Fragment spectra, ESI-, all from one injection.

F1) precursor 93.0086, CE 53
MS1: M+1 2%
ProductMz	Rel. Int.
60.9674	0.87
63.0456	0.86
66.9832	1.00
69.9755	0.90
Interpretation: Reads as inorganic or metal-containing ion. (p = 0.65). Observed at 21.8 min.

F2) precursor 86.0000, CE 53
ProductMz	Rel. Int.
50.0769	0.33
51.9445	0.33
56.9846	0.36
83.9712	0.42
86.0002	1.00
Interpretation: Reads as inorganic or metal-containing ion. (p = 0.65). Observed at 21.7 min.

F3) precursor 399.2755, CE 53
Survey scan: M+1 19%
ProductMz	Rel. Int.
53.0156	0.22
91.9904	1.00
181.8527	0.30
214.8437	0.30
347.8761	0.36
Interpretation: Tentative composition C22H39O6-. Much of the strong signal is not assigned to this ion. Observed at 25.3 min.

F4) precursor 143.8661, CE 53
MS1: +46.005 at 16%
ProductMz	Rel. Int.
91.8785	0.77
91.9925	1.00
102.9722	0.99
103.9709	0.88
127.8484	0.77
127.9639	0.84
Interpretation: Reads as inorganic or metal-containing ion. (p = 0.65). Observed at 27.7 min.

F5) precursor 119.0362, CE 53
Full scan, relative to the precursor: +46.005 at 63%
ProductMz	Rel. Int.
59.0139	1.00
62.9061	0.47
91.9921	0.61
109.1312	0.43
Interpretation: Tentative composition C5H3N4-. Much of the strong signal is not assigned to this ion. Observed at 19.2 min.

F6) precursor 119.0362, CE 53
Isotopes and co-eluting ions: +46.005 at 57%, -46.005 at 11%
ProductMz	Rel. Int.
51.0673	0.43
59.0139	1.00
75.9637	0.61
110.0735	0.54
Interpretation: Tentative composition C5H3N4-. Much of the strong signal is not assigned to this ion. Observed at 19.7 min.

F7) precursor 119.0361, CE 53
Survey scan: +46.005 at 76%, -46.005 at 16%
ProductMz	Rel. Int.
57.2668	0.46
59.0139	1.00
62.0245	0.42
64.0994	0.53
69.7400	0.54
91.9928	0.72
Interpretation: Tentative composition C5H3N4-. Much of the strong signal is not assigned to this ion. Observed at 21.4 min.

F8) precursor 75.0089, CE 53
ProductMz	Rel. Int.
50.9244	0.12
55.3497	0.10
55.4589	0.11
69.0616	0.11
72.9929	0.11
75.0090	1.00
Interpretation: Tentative composition C2H3O3-. Observed at 27.5 min.

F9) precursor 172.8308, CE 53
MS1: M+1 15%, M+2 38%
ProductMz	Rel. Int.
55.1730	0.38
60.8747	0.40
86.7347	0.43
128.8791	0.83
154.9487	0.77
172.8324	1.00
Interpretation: Reads as inorganic or metal-containing ion. A better scan would help confirm this. (p = 0.78). Observed at 25.0 min.

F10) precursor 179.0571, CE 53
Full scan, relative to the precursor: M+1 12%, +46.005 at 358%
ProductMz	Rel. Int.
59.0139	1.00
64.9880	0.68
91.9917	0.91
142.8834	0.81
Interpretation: Tentative composition C7H7N4O2-. Observed at 20.5 min.

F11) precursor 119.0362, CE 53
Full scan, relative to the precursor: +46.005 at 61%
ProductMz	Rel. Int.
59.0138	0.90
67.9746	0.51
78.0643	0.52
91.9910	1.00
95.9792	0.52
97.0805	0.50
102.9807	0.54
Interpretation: Tentative composition C5H3N4-. Much of the strong signal is not assigned to this ion. Observed at 20.5 min.

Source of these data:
Sample origin: Mus musculus
MS platform: Thermo Q Exactive Orbitrap
Study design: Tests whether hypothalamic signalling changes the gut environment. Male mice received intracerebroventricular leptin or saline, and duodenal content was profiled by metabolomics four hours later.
Treatment: vehicle (saline)
Material: duodenum intestinal content
Time: 4 h after injection
This injection: sample source: Intestinal content; treatment group: Vehicle
Dataset: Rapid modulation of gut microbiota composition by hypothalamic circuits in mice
